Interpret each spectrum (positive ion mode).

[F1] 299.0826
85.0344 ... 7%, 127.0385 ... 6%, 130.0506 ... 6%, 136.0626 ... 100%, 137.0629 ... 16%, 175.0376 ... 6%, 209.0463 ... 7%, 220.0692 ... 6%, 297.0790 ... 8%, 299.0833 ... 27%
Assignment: Fragments with one fitting formula: 130.0506 C5H8NO3+. Candidate ion formulas, none certain: C16H12FN2O3+, score 0.13. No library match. Observed at 140 s.

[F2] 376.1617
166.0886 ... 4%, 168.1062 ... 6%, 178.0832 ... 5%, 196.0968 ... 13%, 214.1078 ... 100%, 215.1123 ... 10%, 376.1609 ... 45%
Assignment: Mass differences fit C6H10O5 to 214.1078, C6H12O6 to 196.0968. Formula: undetermined. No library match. Observed at 143 s.

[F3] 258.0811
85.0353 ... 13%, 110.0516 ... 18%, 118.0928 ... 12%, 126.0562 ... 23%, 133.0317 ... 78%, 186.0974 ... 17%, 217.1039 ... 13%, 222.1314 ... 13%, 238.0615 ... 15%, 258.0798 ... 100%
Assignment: Fragments with one fitting formula: 126.0562 C6H8NO2+. Formula: undetermined. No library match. Observed at 194 s.

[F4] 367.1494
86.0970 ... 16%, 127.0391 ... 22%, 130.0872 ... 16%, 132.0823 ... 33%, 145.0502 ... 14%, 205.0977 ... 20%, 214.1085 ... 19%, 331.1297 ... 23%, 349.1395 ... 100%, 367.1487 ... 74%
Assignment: Best ion formula, uncertain: C17H23N2O7+. Observed at 197 s.
Peaks: m/z 86.0970 C5H12N+; m/z 127.0391 C6H7O3+; m/z 130.0872 C6H12NO2+; m/z 132.0823 C9H10N+; m/z 145.0502 C6H9O4+; m/z 205.0977 C11H13N2O2+; m/z 214.1085 C10H16NO4+; m/z 331.1297 C17H19N2O5+ (loss of 2 H2O); m/z 349.1395 C17H21N2O6+ (loss of H2O); m/z 367.1487 C17H23N2O7+ precursor

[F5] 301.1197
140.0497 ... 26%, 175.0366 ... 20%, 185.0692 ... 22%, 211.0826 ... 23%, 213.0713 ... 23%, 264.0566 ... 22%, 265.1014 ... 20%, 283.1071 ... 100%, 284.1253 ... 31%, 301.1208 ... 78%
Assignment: C16H17N2O4+; most likely C16H16N2O4 as [M+H]+. No structure assigned. Observed at 221 s.

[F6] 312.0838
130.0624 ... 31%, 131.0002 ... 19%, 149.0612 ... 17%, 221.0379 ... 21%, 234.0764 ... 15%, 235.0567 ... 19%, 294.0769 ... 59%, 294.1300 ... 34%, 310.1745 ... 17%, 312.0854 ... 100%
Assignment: Composition C15H15NNaO5+; not identified further. Another ion of the same compound would help confirm this. Observed at 223 s.

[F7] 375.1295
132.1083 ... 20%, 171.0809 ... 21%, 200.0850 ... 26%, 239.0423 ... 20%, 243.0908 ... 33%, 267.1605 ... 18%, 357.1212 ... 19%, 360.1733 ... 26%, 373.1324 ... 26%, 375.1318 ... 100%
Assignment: Best ion formula, uncertain: C17H19N4O6+. A better scan would help confirm this. Observed at 225 s.

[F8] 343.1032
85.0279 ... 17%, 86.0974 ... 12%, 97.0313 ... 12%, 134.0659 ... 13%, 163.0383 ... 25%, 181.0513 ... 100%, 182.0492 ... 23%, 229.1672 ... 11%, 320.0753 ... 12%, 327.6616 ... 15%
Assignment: Mass differences fit C6H10O5 to 181.0513, C6H12O6 to 163.0383. Fragments with one fitting formula: 86.0974 C5H12N+. Formula: undetermined. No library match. Observed at 228 s.

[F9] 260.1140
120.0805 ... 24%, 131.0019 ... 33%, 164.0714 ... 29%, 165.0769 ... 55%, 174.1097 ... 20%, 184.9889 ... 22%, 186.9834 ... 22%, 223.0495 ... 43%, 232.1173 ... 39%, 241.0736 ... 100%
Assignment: Formula: undetermined. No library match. Observed at 245 s.

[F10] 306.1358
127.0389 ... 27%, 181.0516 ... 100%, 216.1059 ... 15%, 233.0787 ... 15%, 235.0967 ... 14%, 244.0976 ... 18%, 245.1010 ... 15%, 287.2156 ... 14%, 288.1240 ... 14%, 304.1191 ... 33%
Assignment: Best ion formula, uncertain: C16H20NO5+. A better scan would help confirm this. Observed at 254 s.

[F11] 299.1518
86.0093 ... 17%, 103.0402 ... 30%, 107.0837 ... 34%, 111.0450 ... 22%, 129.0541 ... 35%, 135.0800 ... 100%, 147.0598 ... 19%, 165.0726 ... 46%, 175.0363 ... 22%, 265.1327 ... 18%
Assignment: Best ion formula, uncertain: C15H23O6+. A better scan would help confirm this. Some main peaks are unassigned, so the spectrum may be mixed. Observed at 256 s.

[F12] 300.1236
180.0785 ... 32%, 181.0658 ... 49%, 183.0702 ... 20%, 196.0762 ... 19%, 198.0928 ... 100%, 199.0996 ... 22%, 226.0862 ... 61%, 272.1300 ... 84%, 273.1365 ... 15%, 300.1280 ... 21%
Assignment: C17H18NO4+; most likely C17H17NO4 as [M+H]+. No structure assigned. Observed at 290 s.
Peaks: m/z 180.0785 C10H12O3+•; m/z 181.0658 C13H9O+; m/z 196.0762 C13H10NO+; m/z 198.0928 C13H12NO+; m/z 199.0996 C13H13NO+•; m/z 226.0862 C14H12NO2+ (loss of C3H6O2); m/z 272.1300 C16H18NO3+ (loss of CO)

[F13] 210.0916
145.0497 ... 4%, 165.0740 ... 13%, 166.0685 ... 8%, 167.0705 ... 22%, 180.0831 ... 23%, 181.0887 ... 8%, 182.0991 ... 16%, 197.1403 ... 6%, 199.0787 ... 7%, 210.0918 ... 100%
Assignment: Composition C14H12NO+; not identified further. Another ion of the same compound would help confirm this. Observed at 295 s.

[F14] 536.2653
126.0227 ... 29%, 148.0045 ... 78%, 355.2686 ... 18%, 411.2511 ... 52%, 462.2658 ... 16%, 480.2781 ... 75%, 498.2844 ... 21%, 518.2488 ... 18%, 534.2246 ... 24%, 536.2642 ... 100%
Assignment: C26H43NNaO7S+; most likely C26H43NO7S as [M+Na]+. No structure assigned. Class: Steroids and steroid derivatives. Observed at 307 s.
Peaks: m/z 126.0227 C2H8NO3S+; m/z 355.2686 C21H39O2S+; m/z 411.2511 C24H36NaO4+; m/z 462.2658 C24H41NNaO4S+ (loss of C2H2O3); m/z 536.2642 C26H43NNaO7S+ precursor

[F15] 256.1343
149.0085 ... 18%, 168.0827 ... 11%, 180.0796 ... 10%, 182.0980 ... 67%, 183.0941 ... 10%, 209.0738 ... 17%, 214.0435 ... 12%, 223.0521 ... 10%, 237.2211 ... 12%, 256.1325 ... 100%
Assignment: Best ion formula, uncertain: C16H18NO2+. Observed at 355 s.

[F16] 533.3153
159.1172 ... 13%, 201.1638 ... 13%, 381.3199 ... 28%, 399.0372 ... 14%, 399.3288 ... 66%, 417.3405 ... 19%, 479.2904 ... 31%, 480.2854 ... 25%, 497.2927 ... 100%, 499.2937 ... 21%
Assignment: C27H49O8S+; most likely C27H48O8S as [M+H]+. No structure assigned. Class: Steroids and steroid derivatives. Observed at 378 s.
Peaks: m/z 159.1172 C12H15+; m/z 201.1638 C15H21+; m/z 381.3199 C24H45OS+; m/z 399.3288 C24H47O2S+; m/z 417.3405 C24H49O3S+; m/z 497.2927 C27H45O6S+ (loss of 2 H2O)

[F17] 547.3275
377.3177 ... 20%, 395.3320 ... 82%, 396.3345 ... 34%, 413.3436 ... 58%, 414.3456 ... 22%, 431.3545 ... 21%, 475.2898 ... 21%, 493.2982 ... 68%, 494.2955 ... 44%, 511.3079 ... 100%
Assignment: Best ion formula, uncertain: C28H51O8S+. A better scan would help confirm this. Observed at 399 s.
Peaks: m/z 395.3320 C25H47OS+; m/z 413.3436 C25H49O2S+; m/z 431.3545 C25H51O3S+; m/z 475.2898 C28H43O4S+ (loss of H8O4); m/z 493.2982 C28H45O5S+ (loss of 3 H2O); m/z 511.3079 C28H47O6S+ (loss of 2 H2O)

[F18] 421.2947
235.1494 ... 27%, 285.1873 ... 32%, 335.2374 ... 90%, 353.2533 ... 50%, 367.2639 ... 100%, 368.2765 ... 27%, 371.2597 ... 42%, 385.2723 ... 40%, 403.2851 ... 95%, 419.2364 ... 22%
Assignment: C25H41O5+; most likely C25H40O5 as [M+H]+. No structure assigned. Observed at 422 s.
Peaks: m/z 335.2374 C24H31O+ (loss of CH10O4); m/z 367.2639 C25H35O2+ (loss of 3 H2O); m/z 371.2597 C24H35O3+ (loss of CH6O2); m/z 385.2723 C25H37O3+ (loss of 2 H2O); m/z 403.2851 C25H39O4+ (loss of H2O)
Possible structures for C25H40O5 [M+H]+ (probability): COC(=O)CCC(C)C1CCC2C3C(=O)CC4CC(O)CCC4(C)C3CC(O)C12C (20%); COC(=O)CCC(C)C1CCC2C3CCC4CC(O)CCC4(C)C3C(=O)C(O)C12C (8%); COC(=O)CCC(C)C1CCC2C3C(O)CC4CC(=O)CCC4(C)C3CC(O)C12C (6%); COC(=O)CCC(C)C1CCC2C3CCC4CC(O)CCC4(C)C3C(O)C(=O)C12C (4%); not listed (62%)

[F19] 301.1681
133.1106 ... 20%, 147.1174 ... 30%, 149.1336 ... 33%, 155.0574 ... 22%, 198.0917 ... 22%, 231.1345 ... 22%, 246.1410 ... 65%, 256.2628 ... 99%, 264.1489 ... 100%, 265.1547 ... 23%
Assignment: Fragments with one fitting formula: 149.1336 C11H17+, 147.1174 C11H15+. Formula: undetermined. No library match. Observed at 424 s.

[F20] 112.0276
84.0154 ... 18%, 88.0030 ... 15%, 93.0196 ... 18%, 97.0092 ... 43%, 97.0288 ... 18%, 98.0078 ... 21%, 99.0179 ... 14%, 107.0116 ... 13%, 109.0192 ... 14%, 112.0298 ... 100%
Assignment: Fragments with one fitting formula: 99.0179 C3H3N2O2+. Formula: undetermined. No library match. Observed at 520 s.

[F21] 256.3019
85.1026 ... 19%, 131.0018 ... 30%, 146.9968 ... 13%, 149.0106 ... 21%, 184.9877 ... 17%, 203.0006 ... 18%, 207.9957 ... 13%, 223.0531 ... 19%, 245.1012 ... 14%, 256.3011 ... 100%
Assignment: Fragments with one fitting formula: 85.1026 C6H13+. Formula: undetermined. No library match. Observed at 531 s.

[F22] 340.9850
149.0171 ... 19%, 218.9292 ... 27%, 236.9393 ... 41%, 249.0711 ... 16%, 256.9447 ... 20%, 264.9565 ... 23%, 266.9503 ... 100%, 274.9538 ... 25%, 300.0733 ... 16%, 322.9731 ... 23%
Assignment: Mass differences fit H2O to 322.9731. Formula: undetermined. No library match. Observed at 537 s.

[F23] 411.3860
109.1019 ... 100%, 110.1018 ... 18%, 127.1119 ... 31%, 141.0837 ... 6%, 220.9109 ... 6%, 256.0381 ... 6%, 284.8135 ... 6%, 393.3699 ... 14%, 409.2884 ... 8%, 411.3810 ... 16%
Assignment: Best ion formula, uncertain: C26H51O3+. A better scan would help confirm this. Observed at 707 s.
Peaks: m/z 109.1019 C8H13+; m/z 127.1119 C8H15O+; m/z 411.3810 C26H51O3+ precursor
Possible structures for C26H50O3 [M+H]+ (probability): 4-(oxolan-2-yl)butan-2-yl octadecanoate, CCCCCCCCCCCCCCCCCC(=O)OC(C)CCC1CCCO1 (4%); octanoyl octadecanoate, CCCCCCCCCCCCCCCCCC(=O)OC(=O)CCCCCCC (3%); 6-(oxiran-2-yl)hexyl octadecanoate, CCCCCCCCCCCCCCCCCC(=O)OCCCCCCC1CO1 (3%); not listed (90%)

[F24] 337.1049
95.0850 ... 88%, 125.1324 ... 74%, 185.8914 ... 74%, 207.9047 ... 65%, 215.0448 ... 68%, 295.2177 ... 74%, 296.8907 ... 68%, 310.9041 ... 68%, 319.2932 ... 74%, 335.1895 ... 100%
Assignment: Best ion formula, uncertain: C18H18NaO5+. The call may need more than this one scan. Observed at 731 s.

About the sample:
Sample origin: Mus musculus
MS platform: maXis
Preparation in this study: Tissue and biofluid extracts analysed by LC-MS/MS on a Bruker maXis qTOF; dilution series and pooled mixes included as quality controls.
This injection: material: liver; treatment: saline, Streptococcus
Title: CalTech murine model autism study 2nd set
